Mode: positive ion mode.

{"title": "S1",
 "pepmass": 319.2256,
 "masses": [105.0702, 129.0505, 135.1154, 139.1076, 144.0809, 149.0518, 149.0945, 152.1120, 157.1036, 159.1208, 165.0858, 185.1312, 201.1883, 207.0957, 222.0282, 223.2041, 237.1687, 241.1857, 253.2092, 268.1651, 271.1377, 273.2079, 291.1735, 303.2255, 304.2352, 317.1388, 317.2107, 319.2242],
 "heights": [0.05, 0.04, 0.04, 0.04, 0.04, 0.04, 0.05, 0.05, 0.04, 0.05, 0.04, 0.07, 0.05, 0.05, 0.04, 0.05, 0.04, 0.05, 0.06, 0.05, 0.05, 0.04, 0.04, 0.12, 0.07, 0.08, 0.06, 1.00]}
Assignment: Tentative composition C20H31O3+. A better scan would help confirm this. tR 5.0 min.

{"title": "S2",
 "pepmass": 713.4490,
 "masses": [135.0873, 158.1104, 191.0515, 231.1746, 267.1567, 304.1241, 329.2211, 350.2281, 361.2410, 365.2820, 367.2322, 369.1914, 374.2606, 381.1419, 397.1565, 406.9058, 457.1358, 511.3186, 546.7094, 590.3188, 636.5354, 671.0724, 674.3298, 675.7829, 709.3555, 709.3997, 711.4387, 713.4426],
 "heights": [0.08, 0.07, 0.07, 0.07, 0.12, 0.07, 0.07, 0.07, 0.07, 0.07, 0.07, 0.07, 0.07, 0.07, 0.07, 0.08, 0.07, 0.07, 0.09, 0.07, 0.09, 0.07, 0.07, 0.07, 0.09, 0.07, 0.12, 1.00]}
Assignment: Tentative composition C36H66NaO12+. This ion alone may not settle the call. tR 5.2 min.

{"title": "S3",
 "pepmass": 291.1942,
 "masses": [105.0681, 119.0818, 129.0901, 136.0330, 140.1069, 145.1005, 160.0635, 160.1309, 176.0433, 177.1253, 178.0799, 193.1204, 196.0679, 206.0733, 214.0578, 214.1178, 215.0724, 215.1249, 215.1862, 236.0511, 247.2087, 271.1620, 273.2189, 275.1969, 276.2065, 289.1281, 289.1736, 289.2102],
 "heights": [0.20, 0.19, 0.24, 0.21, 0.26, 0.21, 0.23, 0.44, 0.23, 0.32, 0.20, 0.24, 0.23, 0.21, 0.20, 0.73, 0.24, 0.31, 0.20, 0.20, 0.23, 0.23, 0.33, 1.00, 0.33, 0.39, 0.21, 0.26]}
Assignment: Tentative composition C16H28NaO3+. This ion alone may not settle the call. tR 5.3 min.

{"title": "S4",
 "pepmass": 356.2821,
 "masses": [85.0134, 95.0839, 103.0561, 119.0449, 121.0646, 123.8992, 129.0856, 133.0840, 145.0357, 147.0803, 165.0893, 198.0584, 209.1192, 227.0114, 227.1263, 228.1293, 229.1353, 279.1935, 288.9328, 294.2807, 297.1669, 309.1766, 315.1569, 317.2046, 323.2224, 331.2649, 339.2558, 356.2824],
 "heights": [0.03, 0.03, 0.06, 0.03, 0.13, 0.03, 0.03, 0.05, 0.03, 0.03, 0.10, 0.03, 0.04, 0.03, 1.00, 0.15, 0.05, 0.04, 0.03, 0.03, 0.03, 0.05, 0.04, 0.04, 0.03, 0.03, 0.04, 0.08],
 "ann": ["", "", "", "", "C8H9O+", "", "", "", "", "", "C10H13O2+ (C10H25NO2 lost)", "", "", "", "C12H19O4+ (C8H19N lost)", "", "", "", "", "", "", "", "", "", "", "", "C20H35O4+ (NH3 lost)", "C20H38NO4+ precursor"]}
Assignment: Tentative composition C20H38NO4+. Confidence 0.58. tR 5.5 min.

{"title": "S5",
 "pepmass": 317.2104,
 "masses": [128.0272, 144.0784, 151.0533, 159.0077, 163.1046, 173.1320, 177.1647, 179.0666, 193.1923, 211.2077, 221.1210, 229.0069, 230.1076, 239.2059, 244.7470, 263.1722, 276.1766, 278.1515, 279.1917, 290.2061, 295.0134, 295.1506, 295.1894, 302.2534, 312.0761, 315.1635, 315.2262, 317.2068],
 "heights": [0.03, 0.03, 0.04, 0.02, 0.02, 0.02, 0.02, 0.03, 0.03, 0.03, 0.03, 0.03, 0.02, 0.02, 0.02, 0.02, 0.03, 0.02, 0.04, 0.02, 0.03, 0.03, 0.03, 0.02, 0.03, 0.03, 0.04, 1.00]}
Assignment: Tentative composition C20H29O3+. A better scan would help confirm this. tR 5.5 min.

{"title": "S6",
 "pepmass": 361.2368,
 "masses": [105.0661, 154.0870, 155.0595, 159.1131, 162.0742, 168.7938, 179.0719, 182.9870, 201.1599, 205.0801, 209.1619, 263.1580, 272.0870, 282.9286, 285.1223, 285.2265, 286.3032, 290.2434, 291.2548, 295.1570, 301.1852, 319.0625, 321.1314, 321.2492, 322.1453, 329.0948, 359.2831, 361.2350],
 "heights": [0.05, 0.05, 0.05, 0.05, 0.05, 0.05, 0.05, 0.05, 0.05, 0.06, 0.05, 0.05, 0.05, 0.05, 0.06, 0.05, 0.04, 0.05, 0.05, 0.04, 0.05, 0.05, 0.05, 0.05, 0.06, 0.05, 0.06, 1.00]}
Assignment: Tentative composition C22H33O4+. A better scan would help confirm this. tR 6.1 min.

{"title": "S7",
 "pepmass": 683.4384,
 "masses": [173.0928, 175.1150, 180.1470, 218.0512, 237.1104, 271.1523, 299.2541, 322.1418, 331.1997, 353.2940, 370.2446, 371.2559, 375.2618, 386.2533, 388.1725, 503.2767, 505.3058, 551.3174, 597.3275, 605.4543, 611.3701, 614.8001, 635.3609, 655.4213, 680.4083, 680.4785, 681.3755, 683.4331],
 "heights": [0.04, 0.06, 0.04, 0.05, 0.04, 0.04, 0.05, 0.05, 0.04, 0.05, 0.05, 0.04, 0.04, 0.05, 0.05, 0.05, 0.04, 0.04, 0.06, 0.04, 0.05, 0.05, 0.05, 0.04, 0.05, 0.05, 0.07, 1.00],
 "ann": ["C10H14NaO+", "", "", "", "", "", "", "", "", "", "", "", "", "", "", "C23H44NaO10+ (C12H20O lost)", "C25H45O10+ (C10H19NaO lost)", "C28H48NaO9+ (C7H16O2 lost)", "C29H50NaO11+ (C6H14 lost)", "", "C31H56NaO10+ (C4H8O lost)", "", "", "", "", "", "", "C35H64NaO11+ precursor"]}
Assignment: Tentative composition C35H64NaO11+. This ion alone may not settle the call. Confidence 0.70. tR 6.1 min.

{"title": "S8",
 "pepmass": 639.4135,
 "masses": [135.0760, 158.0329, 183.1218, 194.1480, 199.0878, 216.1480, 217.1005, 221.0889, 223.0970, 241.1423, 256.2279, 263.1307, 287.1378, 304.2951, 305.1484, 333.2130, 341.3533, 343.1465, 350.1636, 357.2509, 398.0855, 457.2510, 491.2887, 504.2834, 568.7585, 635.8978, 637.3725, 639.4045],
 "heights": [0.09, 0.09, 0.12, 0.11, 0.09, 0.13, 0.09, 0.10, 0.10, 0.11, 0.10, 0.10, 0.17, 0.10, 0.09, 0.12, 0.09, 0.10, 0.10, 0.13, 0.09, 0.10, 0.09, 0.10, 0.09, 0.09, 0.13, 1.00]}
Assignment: Tentative composition C33H60NaO10+. This ion alone may not settle the call. tR 6.1 min.

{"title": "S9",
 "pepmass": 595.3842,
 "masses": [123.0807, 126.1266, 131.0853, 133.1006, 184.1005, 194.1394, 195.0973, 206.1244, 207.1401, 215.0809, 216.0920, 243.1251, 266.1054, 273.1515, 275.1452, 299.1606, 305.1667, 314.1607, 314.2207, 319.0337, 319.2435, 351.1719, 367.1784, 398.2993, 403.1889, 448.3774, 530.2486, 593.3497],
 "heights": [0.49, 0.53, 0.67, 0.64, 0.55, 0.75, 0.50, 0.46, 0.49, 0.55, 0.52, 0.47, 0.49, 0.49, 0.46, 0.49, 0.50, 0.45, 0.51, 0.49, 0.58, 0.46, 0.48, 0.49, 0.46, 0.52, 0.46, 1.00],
 "ann": ["C8H11O+", "", "C10H11+", "C10H13+", "", "", "C9H16NaO3+", "", "C13H19O2+", "", "", "C12H19O5+", "", "C17H21O3+", "", "", "", "", "", "", "C24H31+", "", "", "", "C17H32NaO9+ (C14H24 lost)", "", "", ""]}
Assignment: Tentative composition C31H56NaO9+. This ion alone may not settle the call. Confidence 0.62. tR 6.2 min.

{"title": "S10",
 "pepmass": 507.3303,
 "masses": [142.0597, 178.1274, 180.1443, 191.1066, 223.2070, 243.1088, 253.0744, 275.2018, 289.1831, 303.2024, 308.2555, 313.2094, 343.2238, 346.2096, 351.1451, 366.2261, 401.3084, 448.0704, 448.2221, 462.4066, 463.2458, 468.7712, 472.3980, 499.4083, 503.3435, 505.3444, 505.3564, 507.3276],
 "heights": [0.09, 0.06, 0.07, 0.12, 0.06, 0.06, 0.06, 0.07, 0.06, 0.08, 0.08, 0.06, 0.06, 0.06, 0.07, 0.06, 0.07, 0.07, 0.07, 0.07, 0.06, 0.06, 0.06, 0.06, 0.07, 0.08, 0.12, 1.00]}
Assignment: Tentative composition C29H47O7+. A better scan would help confirm this. tR 6.3 min.

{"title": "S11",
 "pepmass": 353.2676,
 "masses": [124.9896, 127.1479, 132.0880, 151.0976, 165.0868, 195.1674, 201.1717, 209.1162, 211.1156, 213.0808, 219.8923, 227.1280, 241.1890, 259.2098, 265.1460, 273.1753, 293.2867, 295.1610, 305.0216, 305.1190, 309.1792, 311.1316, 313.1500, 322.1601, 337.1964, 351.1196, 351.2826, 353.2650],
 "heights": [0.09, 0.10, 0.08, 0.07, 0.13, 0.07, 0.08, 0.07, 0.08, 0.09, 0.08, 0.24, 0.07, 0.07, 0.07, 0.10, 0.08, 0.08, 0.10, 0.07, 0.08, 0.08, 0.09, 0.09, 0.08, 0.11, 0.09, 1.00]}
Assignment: Tentative composition C21H37O4+. A better scan would help confirm this. tR 6.4 min.

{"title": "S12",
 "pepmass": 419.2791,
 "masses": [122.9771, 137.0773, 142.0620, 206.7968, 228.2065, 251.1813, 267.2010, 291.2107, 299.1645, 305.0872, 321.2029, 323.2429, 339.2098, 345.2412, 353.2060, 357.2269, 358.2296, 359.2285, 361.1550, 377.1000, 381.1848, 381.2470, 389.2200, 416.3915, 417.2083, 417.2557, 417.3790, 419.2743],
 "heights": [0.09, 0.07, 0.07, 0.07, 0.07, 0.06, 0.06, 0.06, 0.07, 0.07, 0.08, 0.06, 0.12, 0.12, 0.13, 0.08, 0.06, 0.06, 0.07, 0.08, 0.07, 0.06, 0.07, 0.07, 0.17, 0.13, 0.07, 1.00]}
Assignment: Tentative composition C23H40NaO5+. This ion alone may not settle the call. tR 6.5 min.

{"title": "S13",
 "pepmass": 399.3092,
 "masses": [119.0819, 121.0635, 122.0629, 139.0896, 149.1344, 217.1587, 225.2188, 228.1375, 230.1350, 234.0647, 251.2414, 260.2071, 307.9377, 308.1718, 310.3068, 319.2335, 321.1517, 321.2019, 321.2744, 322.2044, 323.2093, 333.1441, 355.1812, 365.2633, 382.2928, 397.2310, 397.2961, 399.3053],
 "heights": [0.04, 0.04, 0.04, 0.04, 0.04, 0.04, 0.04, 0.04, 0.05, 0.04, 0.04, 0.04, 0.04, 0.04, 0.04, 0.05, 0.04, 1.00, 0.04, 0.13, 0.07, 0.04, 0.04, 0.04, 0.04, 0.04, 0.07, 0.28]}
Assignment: Tentative composition C21H44NaO5+. This ion alone may not settle the call. Some main peaks are unassigned, so the spectrum may be mixed. tR 6.6 min.

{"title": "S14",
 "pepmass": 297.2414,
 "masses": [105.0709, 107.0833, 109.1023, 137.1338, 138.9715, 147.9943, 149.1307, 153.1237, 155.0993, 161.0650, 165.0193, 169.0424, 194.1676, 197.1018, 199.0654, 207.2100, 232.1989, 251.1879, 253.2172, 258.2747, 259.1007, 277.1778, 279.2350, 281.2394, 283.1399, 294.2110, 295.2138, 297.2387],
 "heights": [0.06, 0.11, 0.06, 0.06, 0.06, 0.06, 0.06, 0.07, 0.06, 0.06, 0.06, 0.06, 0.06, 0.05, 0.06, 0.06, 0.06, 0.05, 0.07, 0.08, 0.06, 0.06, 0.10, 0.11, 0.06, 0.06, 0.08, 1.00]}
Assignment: Tentative composition C18H33O3+. A better scan would help confirm this. tR 6.8 min.

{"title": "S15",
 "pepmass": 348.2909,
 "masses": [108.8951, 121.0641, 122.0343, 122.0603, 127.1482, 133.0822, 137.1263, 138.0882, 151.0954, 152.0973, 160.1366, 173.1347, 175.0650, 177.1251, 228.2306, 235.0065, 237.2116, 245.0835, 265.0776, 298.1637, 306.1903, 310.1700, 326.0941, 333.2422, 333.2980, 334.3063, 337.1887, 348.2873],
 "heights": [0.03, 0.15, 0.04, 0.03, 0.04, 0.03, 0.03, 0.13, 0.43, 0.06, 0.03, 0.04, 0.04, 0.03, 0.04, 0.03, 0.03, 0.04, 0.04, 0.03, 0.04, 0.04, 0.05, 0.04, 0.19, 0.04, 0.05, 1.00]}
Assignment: Tentative composition C22H38NO2+. A better scan would help confirm this. tR 7.0 min.

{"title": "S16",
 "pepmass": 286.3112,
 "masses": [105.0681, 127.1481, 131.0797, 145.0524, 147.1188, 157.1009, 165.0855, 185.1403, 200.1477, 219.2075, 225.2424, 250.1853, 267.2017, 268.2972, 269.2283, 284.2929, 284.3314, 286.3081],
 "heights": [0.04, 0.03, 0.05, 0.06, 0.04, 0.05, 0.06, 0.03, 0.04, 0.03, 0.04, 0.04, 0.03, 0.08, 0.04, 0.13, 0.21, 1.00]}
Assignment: Ion formula C18H40NO+; adduct and structure open. A better scan would help confirm this. tR 7.0 min.

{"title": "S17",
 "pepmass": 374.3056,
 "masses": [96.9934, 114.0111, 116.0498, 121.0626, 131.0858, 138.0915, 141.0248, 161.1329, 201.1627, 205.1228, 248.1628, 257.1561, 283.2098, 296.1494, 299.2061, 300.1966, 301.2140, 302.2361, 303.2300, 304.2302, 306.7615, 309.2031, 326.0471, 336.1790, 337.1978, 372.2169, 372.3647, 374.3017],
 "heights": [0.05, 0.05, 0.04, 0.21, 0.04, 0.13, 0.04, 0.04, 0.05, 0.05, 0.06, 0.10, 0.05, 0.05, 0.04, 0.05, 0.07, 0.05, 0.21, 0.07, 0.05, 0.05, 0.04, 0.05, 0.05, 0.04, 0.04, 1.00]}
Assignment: Tentative composition C24H40NO2+. A better scan would help confirm this. tR 7.4 min.

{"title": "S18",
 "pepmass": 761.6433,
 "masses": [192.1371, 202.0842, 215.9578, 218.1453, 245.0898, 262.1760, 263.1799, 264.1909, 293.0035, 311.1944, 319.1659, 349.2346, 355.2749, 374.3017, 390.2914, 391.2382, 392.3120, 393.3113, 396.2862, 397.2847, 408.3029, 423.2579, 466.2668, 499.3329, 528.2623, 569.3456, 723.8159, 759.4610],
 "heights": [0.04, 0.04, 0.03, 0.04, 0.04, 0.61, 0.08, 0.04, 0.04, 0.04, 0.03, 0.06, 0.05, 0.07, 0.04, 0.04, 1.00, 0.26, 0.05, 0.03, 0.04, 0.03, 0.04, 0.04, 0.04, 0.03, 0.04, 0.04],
 "ann": ["", "", "", "", "", "C14H25NNaO2+", "", "C14H27NNaO2+", "", "", "", "", "", "", "", "", "", "", "", "", "", "", "", "", "", "", "", ""]}
Assignment: Tentative composition C44H86N2NaO6+. A better scan would help confirm this. Confidence 0.73. tR 7.5 min.

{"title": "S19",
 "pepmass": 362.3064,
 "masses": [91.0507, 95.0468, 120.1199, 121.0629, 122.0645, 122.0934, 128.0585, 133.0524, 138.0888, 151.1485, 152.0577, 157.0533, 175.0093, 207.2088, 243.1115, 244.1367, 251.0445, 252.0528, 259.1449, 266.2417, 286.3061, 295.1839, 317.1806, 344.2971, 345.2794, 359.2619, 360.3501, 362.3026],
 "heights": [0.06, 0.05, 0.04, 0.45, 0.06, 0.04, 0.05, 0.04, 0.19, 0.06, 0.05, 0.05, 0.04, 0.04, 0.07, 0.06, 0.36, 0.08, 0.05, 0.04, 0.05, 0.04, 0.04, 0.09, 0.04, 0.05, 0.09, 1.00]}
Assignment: Tentative composition C23H40NO2+. tR 7.5 min.

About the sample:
Species: Cyanobacteria
Acquired on: maXis
Preparation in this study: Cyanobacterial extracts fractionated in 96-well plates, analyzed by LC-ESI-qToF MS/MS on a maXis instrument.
This injection: method: LC-ESI-qToF MS/MS, maXis
Project: Cyanobacteria
Accession: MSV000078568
